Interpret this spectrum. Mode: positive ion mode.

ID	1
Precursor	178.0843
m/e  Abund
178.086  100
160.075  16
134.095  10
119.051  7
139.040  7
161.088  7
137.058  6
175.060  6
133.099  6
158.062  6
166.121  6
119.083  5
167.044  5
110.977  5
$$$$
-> The ion is C10H12NO2+. A better scan would help confirm this. Observed at 2.2 min.

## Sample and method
Organism: Homo sapiens
Mass spectrometer: maXis
Study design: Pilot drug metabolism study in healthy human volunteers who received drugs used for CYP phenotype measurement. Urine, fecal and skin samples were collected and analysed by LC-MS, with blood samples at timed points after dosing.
Material: skin
Clinical group: healthy
Dataset: DrugMetabolism
Tags: fecal, urine, skin, healthy subjects, drug metabolism
Accession: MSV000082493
